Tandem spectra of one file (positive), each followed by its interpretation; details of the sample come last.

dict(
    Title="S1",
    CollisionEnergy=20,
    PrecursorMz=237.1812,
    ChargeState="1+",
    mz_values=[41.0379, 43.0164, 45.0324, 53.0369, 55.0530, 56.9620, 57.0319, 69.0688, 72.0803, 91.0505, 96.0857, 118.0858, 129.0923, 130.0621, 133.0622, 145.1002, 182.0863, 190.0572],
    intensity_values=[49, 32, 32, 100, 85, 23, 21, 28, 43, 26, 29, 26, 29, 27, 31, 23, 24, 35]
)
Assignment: Ion formula C15H25O2+; adduct and structure open. A better scan would help confirm this. Estimated probability 0.96. The spectrum may be mixed. tR 585 s.

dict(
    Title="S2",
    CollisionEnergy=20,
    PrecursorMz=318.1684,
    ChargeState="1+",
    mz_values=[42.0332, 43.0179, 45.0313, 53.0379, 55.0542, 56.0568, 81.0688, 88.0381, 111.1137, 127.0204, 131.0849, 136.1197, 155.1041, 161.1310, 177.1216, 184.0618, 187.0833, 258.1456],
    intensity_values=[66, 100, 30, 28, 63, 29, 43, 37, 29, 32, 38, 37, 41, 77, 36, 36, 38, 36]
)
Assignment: Precursor loses C2H4O2 to 258.1456. Best ion formula, uncertain: C18H24NO4+. A better scan would help confirm this. Estimated probability 0.79. tR 588 s.

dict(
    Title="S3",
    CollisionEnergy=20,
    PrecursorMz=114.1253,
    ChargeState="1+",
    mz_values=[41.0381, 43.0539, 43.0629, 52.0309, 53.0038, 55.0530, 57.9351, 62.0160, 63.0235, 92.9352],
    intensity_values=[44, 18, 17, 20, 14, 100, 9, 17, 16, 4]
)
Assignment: Precursor loses C3H9N to 55.0530. Low-mass fragments fit 55.0530 C4H7+, 41.0381 C3H5+. tR 587 s.

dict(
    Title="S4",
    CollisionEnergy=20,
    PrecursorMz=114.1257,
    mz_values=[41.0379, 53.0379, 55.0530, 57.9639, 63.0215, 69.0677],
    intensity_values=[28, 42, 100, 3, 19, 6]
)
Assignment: Precursor loses C3H9N to 55.0530. Fragment formulas: 55.0530 C4H7+, 53.0379 C4H5+. Best ion formula, uncertain: C7H16N+. Class: Organonitrogen compounds. Estimated probability 0.69. tR 586 s.
Chance of each structure for C7H15N [M+H]+: Cyclohexanemethylamine, NCC1CCCCC1: 0.30 | not listed: 0.70

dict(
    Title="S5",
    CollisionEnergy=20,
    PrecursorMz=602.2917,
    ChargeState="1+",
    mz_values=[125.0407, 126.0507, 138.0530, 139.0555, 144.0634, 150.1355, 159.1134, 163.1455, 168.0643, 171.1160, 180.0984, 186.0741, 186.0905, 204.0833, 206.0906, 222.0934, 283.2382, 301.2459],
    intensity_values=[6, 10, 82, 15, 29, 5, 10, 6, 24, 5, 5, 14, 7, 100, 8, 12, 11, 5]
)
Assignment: Best ion formula, uncertain: C29H48NO10S+. Estimated probability 0.61. tR 585 s.

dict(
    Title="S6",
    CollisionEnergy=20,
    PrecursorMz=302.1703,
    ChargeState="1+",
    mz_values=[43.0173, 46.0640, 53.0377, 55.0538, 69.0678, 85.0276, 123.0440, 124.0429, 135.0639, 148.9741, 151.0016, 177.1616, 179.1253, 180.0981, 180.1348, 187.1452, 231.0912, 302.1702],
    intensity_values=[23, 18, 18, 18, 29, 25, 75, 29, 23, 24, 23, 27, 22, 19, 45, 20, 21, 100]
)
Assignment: Best ion formula, uncertain: C18H24NO3+. A better scan would help confirm this. Estimated probability 0.73. tR 588 s.

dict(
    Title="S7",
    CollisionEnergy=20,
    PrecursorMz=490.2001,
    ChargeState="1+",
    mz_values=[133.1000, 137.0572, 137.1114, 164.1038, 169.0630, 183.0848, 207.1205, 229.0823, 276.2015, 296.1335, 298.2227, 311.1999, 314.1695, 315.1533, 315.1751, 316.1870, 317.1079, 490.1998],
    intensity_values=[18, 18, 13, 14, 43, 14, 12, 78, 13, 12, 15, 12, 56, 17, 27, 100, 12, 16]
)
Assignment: Precursor loses C6H8O6 to 314.1695. Candidate ion formulas, none certain: C20H32N3O11+ 0.12. tR 587 s.

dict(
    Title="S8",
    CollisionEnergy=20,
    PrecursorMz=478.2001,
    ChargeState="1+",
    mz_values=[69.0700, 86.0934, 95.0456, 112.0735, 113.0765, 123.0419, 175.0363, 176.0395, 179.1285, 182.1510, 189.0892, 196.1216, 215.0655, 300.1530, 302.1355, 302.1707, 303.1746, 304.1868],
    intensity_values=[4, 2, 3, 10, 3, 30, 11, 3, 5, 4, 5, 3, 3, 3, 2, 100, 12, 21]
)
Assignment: Precursor loses C6H8O6 to 302.1707. Best ion formula, uncertain: C24H32NO9+. Estimated probability 0.58. tR 586 s.

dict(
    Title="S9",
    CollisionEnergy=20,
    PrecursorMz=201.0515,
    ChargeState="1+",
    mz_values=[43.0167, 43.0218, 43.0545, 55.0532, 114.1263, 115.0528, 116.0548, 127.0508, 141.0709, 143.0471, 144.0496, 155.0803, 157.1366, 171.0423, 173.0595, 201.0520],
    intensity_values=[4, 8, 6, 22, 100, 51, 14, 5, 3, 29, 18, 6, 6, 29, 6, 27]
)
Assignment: Precursor loses CH2O to 171.0423, C3H2O3 to 115.0528. Ion formula C12H9O3+; adduct and structure open. A better scan would help confirm this. tR 587 s.

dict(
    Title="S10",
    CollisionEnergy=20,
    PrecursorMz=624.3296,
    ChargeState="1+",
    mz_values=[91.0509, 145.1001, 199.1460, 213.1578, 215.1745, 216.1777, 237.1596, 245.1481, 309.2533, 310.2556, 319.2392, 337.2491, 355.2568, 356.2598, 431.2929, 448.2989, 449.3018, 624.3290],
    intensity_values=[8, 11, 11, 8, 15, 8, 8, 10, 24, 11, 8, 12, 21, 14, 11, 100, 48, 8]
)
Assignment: Precursor loses C6H8O6 to 448.2989. C32H50NO11+; most likely C32H49NO11 as [M+H]+. No structure assigned. Class: Steroids and steroid derivatives. A better scan would help confirm this. Estimated probability 0.85. tR 588 s.
Chance of each structure for C32H49NO11 [M+H]+: CC(CCC(=O)NCC(=O)O)C1CCC2C3CCC4CC(OC(=O)C(O)C(O)C(O)C(O)C=O)CCC4(C)C3CC(=O)C12C (in silico): 0.10 | CC(CCC(=O)NCC(=O)O)C1CCC2C3CCC4CC(OC5OC(C(=O)O)C(O)C(O)C5O)CCC4(C)C3CC(=O)C12C (in silico): 0.03 | not listed: 0.87

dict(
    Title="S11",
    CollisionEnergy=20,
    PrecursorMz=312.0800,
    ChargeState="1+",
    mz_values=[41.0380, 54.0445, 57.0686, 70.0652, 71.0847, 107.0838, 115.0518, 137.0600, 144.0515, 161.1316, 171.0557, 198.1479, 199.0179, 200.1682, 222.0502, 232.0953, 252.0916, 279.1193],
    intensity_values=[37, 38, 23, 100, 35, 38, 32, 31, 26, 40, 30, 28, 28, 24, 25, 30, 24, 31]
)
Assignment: C15H15NNaO5+; most likely C15H15NO5 as [M+Na]+. No structure assigned. Class: Carboxylic acids and derivatives. Another ion of the same compound would help confirm this. Estimated probability 0.90. tR 588 s.

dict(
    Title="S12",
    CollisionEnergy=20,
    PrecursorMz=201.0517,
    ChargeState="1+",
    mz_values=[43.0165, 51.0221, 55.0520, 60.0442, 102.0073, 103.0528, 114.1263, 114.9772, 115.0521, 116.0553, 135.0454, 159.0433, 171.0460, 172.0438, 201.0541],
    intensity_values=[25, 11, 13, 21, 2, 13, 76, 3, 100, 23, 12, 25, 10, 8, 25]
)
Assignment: Precursor loses C2H2O to 159.0433, C3H2O3 to 115.0521. Ion formula C12H9O3+; adduct and structure open. A better scan would help confirm this. Estimated probability 0.93. tR 588 s.
Chance of each structure: Piperic Acid, O=C(O)C=CC=Cc1ccc2c(c1)OCO2 as [M+H-H2O]+: 0.30 | benzo[f][1,3]benzodioxole-4-carbaldehyde, O=Cc1c2c(cc3ccccc13)OCO2 as [M+H]+: 0.04 | not listed: 0.66

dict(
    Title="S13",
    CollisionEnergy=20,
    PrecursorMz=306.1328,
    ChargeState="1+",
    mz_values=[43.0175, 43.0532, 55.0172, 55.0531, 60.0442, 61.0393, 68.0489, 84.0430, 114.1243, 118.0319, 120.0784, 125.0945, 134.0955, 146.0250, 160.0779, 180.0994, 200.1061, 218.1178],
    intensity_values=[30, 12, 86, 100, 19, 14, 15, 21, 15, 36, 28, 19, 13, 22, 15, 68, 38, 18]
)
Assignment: Precursor loses C6H10O4 to 160.0779. Candidate ion formulas, none certain: C13H24NO5S+ 0.52. If right, neutral C13H23NO5S, [M+H]+. If C13H24NO5S+: assigned ions: 200.1061 C13H14NO+, 180.0994 C10H14NO2+, 55.0531 C4H7+, 55.0172 C3H3O+. tR 587 s.

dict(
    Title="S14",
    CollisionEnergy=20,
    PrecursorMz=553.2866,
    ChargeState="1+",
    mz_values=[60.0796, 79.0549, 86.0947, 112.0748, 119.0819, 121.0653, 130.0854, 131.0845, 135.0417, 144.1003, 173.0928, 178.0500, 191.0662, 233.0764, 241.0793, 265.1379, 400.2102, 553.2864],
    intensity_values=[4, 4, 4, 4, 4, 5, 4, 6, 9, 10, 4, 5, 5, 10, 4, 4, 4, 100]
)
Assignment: Low-mass fragments fit 86.0947 C5H12N+, 79.0549 C6H7+, 60.0796 C3H10N+. tR 585 s.

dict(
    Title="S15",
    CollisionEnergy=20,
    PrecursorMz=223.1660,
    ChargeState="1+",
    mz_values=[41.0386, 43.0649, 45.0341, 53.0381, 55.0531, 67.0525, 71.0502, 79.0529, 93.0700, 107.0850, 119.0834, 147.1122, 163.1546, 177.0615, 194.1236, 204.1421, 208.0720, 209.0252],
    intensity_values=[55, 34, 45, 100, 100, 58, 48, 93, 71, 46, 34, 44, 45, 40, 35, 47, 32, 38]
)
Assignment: Best ion formula, uncertain: C14H23O2+. Estimated probability 0.52. tR 586 s.

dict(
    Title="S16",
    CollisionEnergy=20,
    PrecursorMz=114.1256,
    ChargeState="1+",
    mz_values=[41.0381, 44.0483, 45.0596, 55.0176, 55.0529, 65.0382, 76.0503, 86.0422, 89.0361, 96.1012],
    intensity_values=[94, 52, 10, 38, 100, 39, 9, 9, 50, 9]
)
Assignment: Precursor loses C3H9N to 55.0529. C7H16N+; most likely C7H15N as [M+H]+. No structure assigned. A better scan would help confirm this. Estimated probability 0.87. tR 588 s.

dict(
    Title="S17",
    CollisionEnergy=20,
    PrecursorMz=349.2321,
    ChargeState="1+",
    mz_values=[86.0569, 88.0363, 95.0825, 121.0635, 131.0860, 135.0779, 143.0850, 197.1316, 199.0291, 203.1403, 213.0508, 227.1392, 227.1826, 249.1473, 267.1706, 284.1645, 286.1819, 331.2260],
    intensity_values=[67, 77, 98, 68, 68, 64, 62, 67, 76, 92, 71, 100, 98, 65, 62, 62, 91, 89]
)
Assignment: Ion formula C21H33O4+; adduct and structure open. A better scan would help confirm this. tR 586 s.

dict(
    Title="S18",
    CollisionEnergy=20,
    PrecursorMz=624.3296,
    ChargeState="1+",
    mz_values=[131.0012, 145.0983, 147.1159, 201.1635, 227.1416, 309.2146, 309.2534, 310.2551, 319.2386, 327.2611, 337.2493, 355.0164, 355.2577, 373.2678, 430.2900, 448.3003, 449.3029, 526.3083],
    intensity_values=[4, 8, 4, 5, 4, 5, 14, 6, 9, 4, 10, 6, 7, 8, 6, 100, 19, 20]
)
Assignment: Precursor loses C6H8O6 to 448.3003. C32H50NO11+; most likely C32H49NO11 as [M+H]+. No structure assigned. Class: Steroids and steroid derivatives. A better scan would help confirm this. Estimated probability 0.85. tR 587 s.
Chance of each structure for C32H49NO11 [M+H]+: CC(CCC(=O)NCC(=O)O)C1CCC2C3CCC4CC(OC(=O)C(O)C(O)C(O)C(O)C=O)CCC4(C)C3CC(=O)C12C (in silico): 0.10 | CC(CCC(=O)NCC(=O)O)C1CCC2C3CCC4CC(OC5OC(C(=O)O)C(O)C(O)C5O)CCC4(C)C3CC(=O)C12C (in silico): 0.03 | not listed: 0.87

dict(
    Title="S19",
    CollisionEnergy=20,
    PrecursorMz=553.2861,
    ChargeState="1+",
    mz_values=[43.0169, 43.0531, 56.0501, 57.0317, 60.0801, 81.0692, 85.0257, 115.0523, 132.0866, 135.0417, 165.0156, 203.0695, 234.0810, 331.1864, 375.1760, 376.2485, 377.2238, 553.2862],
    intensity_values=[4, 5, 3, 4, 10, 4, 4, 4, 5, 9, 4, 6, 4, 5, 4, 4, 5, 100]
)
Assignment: Low-mass fragments fit 60.0801 C3H10N+, 57.0317 C3H5O+, 56.0501 C3H6N+, 43.0531 C3H7+, 43.0169 C2H3O+. tR 586 s.

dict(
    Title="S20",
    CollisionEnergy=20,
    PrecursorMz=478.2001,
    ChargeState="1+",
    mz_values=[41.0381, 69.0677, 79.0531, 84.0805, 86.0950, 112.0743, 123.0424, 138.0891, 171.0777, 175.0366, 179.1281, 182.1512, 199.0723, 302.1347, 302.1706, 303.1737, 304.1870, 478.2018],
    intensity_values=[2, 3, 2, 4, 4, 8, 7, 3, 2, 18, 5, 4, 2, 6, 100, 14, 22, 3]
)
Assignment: Precursor loses C6H8O6 to 302.1706. Best ion formula, uncertain: C24H32NO9+. Estimated probability 0.58. tR 586 s.

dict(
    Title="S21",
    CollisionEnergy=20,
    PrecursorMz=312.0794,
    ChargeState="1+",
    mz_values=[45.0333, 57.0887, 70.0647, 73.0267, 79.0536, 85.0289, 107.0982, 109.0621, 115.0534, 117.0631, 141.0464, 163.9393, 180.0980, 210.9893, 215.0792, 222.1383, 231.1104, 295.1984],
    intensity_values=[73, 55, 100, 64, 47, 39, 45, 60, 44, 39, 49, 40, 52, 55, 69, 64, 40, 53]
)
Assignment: Ion formula C15H15NNaO5+; adduct and structure open. Another ion of the same compound would help confirm this. tR 588 s.

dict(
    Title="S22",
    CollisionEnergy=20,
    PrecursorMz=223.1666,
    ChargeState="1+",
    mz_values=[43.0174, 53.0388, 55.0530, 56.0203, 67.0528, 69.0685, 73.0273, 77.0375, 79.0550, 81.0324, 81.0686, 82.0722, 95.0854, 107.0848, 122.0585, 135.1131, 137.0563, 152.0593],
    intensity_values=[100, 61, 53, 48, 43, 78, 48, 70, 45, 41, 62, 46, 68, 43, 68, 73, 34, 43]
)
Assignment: Best ion formula, uncertain: C14H23O2+. Estimated probability 0.63. tR 586 s.

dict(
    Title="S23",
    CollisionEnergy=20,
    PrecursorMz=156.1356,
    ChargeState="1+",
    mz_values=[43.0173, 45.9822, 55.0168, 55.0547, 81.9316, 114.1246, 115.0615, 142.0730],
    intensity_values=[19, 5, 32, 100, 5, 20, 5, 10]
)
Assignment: Precursor loses C2H2O to 114.1246. Ion formula C9H18NO+; adduct and structure open. A better scan would help confirm this. Estimated probability 0.94. tR 588 s.

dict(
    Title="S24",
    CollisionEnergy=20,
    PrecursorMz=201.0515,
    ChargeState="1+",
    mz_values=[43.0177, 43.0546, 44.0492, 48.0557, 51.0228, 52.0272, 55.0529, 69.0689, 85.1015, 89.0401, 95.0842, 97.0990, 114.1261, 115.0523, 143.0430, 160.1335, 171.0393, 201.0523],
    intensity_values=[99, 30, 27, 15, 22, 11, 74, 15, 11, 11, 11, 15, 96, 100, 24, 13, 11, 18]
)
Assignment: Precursor loses C3H2O3 to 115.0523. Ion formula C12H9O3+; adduct and structure open. A better scan would help confirm this. tR 586 s.

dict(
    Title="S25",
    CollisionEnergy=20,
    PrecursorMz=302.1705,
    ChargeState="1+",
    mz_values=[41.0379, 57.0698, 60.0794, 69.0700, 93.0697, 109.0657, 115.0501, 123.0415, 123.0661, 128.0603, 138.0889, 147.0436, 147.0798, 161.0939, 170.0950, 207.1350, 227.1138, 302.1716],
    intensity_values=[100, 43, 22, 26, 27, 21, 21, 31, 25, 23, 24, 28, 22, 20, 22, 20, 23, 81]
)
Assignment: Best ion formula, uncertain: C18H24NO3+. A better scan would help confirm this. Estimated probability 0.78. tR 588 s.

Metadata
Organism: Homo sapiens
Instrument: Bruker TIMS tof MS
Material: urine
Extract: FASP filtrate
Sample metadata: chromatography: Reversed phase; Bruker Intensity Solo 1.8 C18-2 (2.1 × 100 mm 1.8 μm 90 Å); sample source: Urine; factor: Metabolite peak Area
Data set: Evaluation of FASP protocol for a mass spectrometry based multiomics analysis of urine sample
